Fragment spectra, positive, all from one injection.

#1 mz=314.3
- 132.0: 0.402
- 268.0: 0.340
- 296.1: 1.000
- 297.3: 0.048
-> Ion formula probably C18H36NO3+. The call may need more than this one scan. Retention time: 92.9 min. Energy setting: 35.

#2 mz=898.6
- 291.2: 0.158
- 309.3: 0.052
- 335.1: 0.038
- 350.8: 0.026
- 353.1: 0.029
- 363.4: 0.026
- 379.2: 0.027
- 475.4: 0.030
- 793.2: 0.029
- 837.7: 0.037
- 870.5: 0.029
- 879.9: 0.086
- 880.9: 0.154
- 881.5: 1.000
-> Ion formula probably C45H88NO16+. The call may need more than this one scan. Retention time: 93.4 min. Energy setting: 35.

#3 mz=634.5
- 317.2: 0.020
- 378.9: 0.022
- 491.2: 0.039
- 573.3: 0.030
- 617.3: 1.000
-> Ion formula probably C33H64NO10+. The call may need more than this one scan. Retention time: 93.5 min. Energy setting: 35.

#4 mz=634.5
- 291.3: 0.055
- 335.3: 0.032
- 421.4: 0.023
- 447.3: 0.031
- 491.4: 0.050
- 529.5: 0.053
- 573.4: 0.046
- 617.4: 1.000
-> Ion formula probably C33H64NO10+. The call may need more than this one scan. Retention time: 93.8 min. Energy setting: 35.

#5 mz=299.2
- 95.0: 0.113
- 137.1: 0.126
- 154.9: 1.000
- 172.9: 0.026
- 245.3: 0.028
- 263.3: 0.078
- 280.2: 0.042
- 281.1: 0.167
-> Ion formula probably C17H31O4+. The call may need more than this one scan. Retention time: 94.0 min. Energy setting: 35.

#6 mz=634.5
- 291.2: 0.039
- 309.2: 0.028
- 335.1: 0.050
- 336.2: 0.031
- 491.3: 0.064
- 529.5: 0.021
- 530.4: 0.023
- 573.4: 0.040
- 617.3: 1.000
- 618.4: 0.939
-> Ion formula probably C33H64NO10+. The call may need more than this one scan. Retention time: 94.1 min. Energy setting: 35.

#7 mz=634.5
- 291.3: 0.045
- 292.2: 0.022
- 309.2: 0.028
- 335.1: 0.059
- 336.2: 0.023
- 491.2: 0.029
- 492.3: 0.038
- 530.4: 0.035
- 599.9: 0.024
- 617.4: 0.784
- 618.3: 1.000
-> Ion formula probably C33H64NO10+. The call may need more than this one scan. Retention time: 94.1 min. Energy setting: 35.

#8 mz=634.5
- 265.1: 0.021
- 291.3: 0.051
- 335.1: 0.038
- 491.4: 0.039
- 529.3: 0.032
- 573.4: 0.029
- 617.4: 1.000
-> Ion formula probably C33H64NO10+. The call may need more than this one scan. Retention time: 94.1 min. Energy setting: 35.

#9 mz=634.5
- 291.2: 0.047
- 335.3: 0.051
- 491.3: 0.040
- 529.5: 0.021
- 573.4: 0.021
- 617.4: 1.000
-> Ion formula probably C33H64NO10+. The call may need more than this one scan. Retention time: 94.2 min. Energy setting: 35.

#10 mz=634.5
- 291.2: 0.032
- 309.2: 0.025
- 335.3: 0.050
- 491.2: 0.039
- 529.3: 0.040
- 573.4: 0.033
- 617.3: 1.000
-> Ion formula probably C33H64NO10+. The call may need more than this one scan. Retention time: 94.2 min. Energy setting: 35.

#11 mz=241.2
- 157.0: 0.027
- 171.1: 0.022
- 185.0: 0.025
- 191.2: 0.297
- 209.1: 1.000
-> Ion formula probably C15H29O2+. The call may need more than this one scan. The spectrum may be mixed. Retention time: 94.2 min. Energy setting: 35.

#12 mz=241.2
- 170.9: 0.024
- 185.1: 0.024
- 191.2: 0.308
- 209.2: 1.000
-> Ion formula probably C15H29O2+. The call may need more than this one scan. The spectrum may be mixed. Retention time: 94.2 min. Energy setting: 35.

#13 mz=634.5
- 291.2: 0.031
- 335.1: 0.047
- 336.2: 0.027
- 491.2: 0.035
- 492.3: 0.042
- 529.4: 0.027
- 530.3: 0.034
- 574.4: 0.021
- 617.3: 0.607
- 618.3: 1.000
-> Ion formula probably C33H64NO10+. The call may need more than this one scan. Retention time: 94.5 min. Energy setting: 35.

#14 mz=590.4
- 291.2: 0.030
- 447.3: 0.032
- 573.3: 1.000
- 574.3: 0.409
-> Ion formula probably C31H60NO9+. The call may need more than this one scan. Retention time: 94.5 min. Energy setting: 35.

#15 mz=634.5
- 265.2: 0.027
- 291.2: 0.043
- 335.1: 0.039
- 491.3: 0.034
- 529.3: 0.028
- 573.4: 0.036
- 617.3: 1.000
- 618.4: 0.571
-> Ion formula probably C33H64NO10+. The call may need more than this one scan. Retention time: 94.5 min. Energy setting: 35.

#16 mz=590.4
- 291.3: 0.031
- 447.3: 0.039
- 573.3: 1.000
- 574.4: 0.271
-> Ion formula probably C31H60NO9+. The call may need more than this one scan. Retention time: 94.5 min. Energy setting: 35.

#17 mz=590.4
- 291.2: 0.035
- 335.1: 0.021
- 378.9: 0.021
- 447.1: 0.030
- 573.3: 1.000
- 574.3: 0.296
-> Ion formula probably C31H60NO9+. The call may need more than this one scan. Retention time: 94.5 min. Energy setting: 35.

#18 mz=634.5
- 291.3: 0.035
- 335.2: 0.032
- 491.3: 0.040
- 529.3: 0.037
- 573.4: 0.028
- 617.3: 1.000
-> Ion formula probably C33H64NO10+. The call may need more than this one scan. Retention time: 94.6 min. Energy setting: 35.

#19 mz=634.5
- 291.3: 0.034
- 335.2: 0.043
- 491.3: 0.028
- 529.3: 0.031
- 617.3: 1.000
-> Ion formula probably C33H64NO10+. The call may need more than this one scan. Retention time: 94.6 min. Energy setting: 35.

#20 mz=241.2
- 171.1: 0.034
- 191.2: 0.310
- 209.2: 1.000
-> Ion formula probably C15H29O2+. The call may need more than this one scan. Retention time: 94.7 min. Energy setting: 35.

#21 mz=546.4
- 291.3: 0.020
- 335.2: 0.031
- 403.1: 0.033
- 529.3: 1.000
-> Ion formula probably C29H56NO8+. The call may need more than this one scan. Retention time: 94.8 min. Energy setting: 35.

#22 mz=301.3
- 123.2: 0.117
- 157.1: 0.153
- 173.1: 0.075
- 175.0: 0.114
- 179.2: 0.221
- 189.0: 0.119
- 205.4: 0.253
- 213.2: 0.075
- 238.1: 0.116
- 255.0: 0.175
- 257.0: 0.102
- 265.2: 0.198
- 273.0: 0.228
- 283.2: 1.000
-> Ion formula probably C18H37O3+. The call may need more than this one scan. Retention time: 94.8 min. Energy setting: 35.

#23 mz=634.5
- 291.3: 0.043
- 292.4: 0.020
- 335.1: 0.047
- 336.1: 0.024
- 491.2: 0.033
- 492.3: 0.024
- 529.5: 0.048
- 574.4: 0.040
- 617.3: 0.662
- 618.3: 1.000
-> Ion formula probably C33H64NO10+. The call may need more than this one scan. Retention time: 94.8 min. Energy setting: 35.

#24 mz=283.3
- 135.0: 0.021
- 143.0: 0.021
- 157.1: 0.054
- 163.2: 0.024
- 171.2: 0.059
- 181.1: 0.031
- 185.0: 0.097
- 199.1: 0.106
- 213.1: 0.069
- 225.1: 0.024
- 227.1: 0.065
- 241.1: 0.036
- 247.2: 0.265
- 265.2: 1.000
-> Ion formula probably C18H35O2+. The call may need more than this one scan. Retention time: 94.9 min. Energy setting: 35.

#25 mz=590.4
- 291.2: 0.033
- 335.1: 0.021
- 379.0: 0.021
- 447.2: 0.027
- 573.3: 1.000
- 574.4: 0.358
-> Ion formula probably C31H60NO9+. The call may need more than this one scan. Retention time: 94.9 min. Energy setting: 35.

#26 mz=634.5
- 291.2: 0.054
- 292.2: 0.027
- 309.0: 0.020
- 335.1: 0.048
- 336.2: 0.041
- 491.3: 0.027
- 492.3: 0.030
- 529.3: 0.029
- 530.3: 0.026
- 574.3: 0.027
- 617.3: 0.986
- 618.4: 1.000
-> Ion formula probably C33H64NO10+. The call may need more than this one scan. Retention time: 94.9 min. Energy setting: 35.

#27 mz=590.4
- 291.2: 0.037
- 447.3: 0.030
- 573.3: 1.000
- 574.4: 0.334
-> Ion formula probably C31H60NO9+. The call may need more than this one scan. Retention time: 94.9 min. Energy setting: 35.

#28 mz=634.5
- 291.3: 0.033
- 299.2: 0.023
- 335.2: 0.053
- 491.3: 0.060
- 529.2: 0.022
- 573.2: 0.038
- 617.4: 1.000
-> Ion formula probably C33H64NO10+. The call may need more than this one scan. Retention time: 95.0 min. Energy setting: 35.

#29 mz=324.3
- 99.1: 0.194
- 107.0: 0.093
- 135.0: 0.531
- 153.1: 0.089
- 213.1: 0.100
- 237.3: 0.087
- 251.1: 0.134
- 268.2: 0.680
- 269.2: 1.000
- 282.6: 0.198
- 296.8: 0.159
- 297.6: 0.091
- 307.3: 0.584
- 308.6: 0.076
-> Ion formula probably C20H38NO2+. The call may need more than this one scan. Retention time: 95.2 min. Energy setting: 35.

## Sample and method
Listed for the study as a whole: food metagenome, blank sample
Acquired on: LTQ-FT (Thermo Fisher Scientific)
This injection: food: Cheese (Parmesan); organism: food metagenome
Title: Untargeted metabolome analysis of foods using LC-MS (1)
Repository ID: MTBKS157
